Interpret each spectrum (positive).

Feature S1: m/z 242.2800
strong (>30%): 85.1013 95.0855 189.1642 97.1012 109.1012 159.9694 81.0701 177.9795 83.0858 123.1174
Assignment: No confident match or formula. Observed at 615 s.

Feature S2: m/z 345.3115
strong (>30%): 214.1803 [C12H24NO2+]
medium (5-30%): 161.1326 [C12H17+] 179.1430 [C12H19O+] 215.1644 [C12H23O3+] 197.1539 95.0855 [C7H11+]
weak (<5%): 81.0701 85.0651
Assignment: Best ion formula, uncertain: C19H41N2O3+. This ion alone may not settle the call. Estimated probability 0.53. Observed at 572 s.

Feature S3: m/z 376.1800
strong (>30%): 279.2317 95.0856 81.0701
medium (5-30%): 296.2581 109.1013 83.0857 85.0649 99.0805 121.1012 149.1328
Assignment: Fragments with one fitting formula: 149.1328 C11H17+, 121.1012 C9H13+, 109.1013 C8H13+, 99.0805 C6H11O+, 95.0856 C7H11+, 85.0649 C5H9O+, 83.0857 C6H11+, 81.0701 C6H9+. Observed at 624 s.

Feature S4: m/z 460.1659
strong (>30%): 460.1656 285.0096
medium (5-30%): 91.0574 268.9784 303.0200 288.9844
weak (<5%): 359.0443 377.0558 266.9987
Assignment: Reads as siloxane background ion. Estimated probability 0.95. Observed at 600 s.

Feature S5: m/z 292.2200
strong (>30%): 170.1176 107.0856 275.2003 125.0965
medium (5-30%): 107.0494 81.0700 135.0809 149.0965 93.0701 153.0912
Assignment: Fragments with one fitting formula: 81.0700 C6H9+. Observed at 594 s.

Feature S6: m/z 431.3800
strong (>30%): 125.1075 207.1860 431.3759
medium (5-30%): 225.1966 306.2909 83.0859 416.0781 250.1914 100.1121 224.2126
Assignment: Fragments with one fitting formula: 125.1075 C7H13N2+, 100.1121 C6H14N+, 83.0859 C6H11+. Observed at 587 s.

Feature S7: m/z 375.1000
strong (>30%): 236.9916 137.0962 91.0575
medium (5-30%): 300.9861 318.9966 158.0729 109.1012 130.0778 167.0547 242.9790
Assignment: Fragments with one fitting formula: 137.0962 C9H13O+, 109.1012 C8H13+. Observed at 619 s.

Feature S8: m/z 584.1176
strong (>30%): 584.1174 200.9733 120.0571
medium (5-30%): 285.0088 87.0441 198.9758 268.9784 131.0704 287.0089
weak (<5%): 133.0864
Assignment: Fragments with one fitting formula: 131.0704 C6H11O3+, 87.0441 C4H7O2+. Observed at 606 s.

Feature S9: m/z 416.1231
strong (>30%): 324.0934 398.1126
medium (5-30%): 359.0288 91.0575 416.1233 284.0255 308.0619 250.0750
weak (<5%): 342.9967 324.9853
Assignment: Losses from the precursor: H2O to 398.1126. Candidate ion formulas, none certain: C14H26NO11S+ 0.13. Observed at 555 s.

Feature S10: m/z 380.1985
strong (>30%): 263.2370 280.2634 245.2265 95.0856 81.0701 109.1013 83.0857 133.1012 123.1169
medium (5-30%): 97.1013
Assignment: Fragments with one fitting formula: 133.1012 C10H13+, 123.1169 C9H15+, 109.1013 C8H13+, 97.1013 C7H13+, 95.0856 C7H11+, 83.0857 C6H11+, 81.0701 C6H9+. Observed at 630 s.

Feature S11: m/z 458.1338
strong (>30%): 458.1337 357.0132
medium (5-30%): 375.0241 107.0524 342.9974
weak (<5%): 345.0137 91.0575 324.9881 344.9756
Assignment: Candidate ion formulas, none certain: C16H28NO12S+ 0.08. Observed at 558 s.

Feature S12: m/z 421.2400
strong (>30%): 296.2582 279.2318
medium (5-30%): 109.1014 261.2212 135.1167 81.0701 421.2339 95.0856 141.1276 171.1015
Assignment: Fragments with one fitting formula: 141.1276 C9H17O+, 135.1167 C10H15+, 109.1014 C8H13+, 95.0856 C7H11+, 81.0701 C6H9+. Observed at 633 s.

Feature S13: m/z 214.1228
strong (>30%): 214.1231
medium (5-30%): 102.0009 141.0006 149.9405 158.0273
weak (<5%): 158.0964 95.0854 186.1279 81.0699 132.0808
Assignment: Best ion formula, uncertain: C14H16NO+. This ion alone may not settle the call. Observed at 563 s.

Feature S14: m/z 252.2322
strong (>30%): 217.1953 [C16H25+ (H2O + NH3 lost)] 235.2058 [C16H27O+ (NH3 lost)] 95.0856 [C7H11+] 252.2323 [precursor] 81.0701 [C6H9+] 109.1013 [C8H13+] 123.1169 [C9H15+] 83.0857 [C6H11+] 137.1326 [C10H17+] 97.1012 [C7H13+]
Assignment: Likely formula C16H29NO ([M+H]+, ion C16H30NO+). Likely class: Fatty Acyls. Estimated probability 0.82. Observed at 631 s.

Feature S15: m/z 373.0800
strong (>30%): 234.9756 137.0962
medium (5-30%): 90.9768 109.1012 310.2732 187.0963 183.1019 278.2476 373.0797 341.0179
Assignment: Fragments with one fitting formula: 137.0962 C9H13O+, 109.1012 C8H13+. Observed at 609 s.

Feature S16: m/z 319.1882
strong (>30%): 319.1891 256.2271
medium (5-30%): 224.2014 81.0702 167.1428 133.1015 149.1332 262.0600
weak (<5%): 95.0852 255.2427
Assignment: Fragments with one fitting formula: 149.1332 C11H17+, 133.1015 C10H13+, 81.0702 C6H9+. Observed at 587 s.

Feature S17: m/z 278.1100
strong (>30%): 278.1114 [precursor] 163.1484 81.0701 [C6H9+] 95.0856 [C7H11+] 83.0858 [C6H11+] 198.1853 [C12H24NO+ (HBr lost)] 121.1013 [C9H13+] 97.1014 [C7H13+]
medium (5-30%): 109.1013 [C8H13+] 261.2213
Assignment: Best ion formula, uncertain: C12H25BrNO+. Estimated probability 0.70. Observed at 596 s.
Candidates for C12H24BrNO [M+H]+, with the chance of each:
  12-bromododecanamide, NC(=O)CCCCCCCCCCCBr 0.37
  other 0.63

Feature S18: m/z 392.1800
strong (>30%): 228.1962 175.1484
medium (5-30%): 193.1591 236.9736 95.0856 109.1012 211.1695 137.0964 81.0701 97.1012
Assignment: Fragments with one fitting formula: 137.0964 C9H13O+, 109.1012 C8H13+, 97.1012 C7H13+, 95.0856 C7H11+, 81.0701 C6H9+. Observed at 606 s.

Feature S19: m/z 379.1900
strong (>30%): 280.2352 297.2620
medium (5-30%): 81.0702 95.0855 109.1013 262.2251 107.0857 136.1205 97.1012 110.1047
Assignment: Fragments with one fitting formula: 109.1013 C8H13+, 107.0857 C8H11+, 97.1012 C7H13+, 95.0855 C7H11+, 81.0702 C6H9+. Observed at 633 s.

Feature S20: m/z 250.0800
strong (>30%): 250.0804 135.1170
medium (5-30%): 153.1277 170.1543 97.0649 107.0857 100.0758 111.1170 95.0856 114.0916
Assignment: Fragments with one fitting formula: 114.0916 C6H12NO+, 100.0758 C5H10NO+, 97.0649 C6H9O+. Observed at 533 s.

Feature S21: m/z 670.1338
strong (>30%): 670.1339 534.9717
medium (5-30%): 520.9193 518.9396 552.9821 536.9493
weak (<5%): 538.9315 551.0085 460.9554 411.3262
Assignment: Reads as inorganic or metal-containing ion. Estimated probability 0.65. Observed at 591 s.

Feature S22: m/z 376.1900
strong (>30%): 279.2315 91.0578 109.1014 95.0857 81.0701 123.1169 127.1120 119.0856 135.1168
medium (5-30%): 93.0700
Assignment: Fragments with one fitting formula: 135.1168 C10H15+, 127.1120 C8H15O+, 123.1169 C9H15+, 119.0856 C9H11+, 109.1014 C8H13+, 95.0857 C7H11+, 93.0700 C7H9+, 81.0701 C6H9+. Candidate ion formulas, none certain: C16H30N3O5S+ 0.34. Observed at 631 s.

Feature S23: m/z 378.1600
strong (>30%): 214.1805 [C12H24NO2+] 161.1326 [C12H17+]
medium (5-30%): 95.0855 [C7H11+] 179.1431 [C12H19O+] 137.0963 [C9H13O+] 197.1537 [C12H21O2+] 215.1641 [C12H23O3+] 81.0701 [C6H9+] 109.1010 [C8H13+] 119.0858 [C9H11+]
Assignment: Best ion formula, uncertain: C18H30Cl2NO3+. This ion alone may not settle the call. Estimated probability 0.63. Observed at 597 s.

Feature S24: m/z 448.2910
strong (>30%): 195.1382 [C12H19O2+] 281.1743 431.2636 [C22H39O8+ (NH3 lost)]
medium (5-30%): 109.1015 [C8H13+] 151.1483 [C11H19+] 139.0755 [C8H11O2+] 325.2005 89.0597 [C4H9O2+] 167.1434 [C11H19O+] 133.0862 [C6H13O3+]
Assignment: Best ion formula, uncertain: C22H42NO8+. Estimated probability 0.51. Observed at 523 s.

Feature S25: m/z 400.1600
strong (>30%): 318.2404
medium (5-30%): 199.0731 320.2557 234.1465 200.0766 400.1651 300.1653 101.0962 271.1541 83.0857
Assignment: Fragments with one fitting formula: 101.0962 C6H13O+, 83.0857 C6H11+. Observed at 625 s.

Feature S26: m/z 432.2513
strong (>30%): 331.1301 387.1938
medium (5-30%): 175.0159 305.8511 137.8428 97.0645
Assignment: Losses from the precursor: C2H7N to 387.1938. Candidate ion formulas, none certain: C21H39NO6P+ 0.36. Observed at 575 s.

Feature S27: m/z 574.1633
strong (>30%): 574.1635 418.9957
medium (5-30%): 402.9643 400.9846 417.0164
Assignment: Candidate ion formulas, none certain: C20H32NO18+ 0.29. Observed at 597 s.

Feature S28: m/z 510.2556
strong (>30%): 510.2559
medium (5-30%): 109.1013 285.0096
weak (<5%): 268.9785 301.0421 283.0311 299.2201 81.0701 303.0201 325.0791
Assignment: Fragments with one fitting formula: 109.1013 C8H13+, 81.0701 C6H9+. Observed at 612 s.

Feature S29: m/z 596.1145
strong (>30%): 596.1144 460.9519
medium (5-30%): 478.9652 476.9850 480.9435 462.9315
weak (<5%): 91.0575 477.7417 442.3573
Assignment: Reads as inorganic or metal-containing ion. Estimated probability 0.65. Observed at 511 s.

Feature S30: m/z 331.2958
strong (>30%): 200.1647 [C11H22NO2+]
medium (5-30%): 183.1384 147.1171 [C11H15+] 165.1278 [C11H17O+] 85.0649 [C5H9O+] 201.1487 [C11H21O3+] 81.0700 [C6H9+]
weak (<5%): 95.0859 189.1116
Assignment: Best ion formula, uncertain: C18H39N2O3+. This ion alone may not settle the call. Estimated probability 0.57. Observed at 533 s.

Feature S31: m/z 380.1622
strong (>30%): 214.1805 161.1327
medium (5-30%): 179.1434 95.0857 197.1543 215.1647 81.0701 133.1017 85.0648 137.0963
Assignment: Fragments with one fitting formula: 161.1327 C12H17+, 137.0963 C9H13O+, 133.1017 C10H13+, 95.0857 C7H11+, 85.0648 C5H9O+, 81.0701 C6H9+. Candidate ion formulas, none certain: C19H27NO5P+ 0.11. Observed at 597 s.

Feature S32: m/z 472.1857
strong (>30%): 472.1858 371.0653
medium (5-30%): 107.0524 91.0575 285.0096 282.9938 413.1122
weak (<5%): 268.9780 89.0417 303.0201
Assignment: Losses from the precursor: C3H9N to 413.1122. Candidate ion formulas, none certain: C18H34NO11S+ 0.10. Observed at 607 s.

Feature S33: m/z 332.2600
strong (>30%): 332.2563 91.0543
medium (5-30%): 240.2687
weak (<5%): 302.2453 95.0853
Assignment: Fragments with one fitting formula: 91.0543 C7H7+. Candidate ion formulas, none certain: C21H34NO2+ 0.49. Observed at 633 s.

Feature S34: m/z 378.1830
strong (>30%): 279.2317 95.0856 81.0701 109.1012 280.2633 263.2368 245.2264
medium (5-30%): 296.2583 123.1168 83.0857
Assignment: Fragments with one fitting formula: 123.1168 C9H15+, 109.1012 C8H13+, 95.0856 C7H11+, 83.0857 C6H11+, 81.0701 C6H9+. Observed at 624 s.

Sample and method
Source given for the study: environmental samples
Mass spectrometer: Q Exactive
Material: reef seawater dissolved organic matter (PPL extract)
Setting: coral reef, Moorea
Extract: solid-phase extraction (PPL)
Study: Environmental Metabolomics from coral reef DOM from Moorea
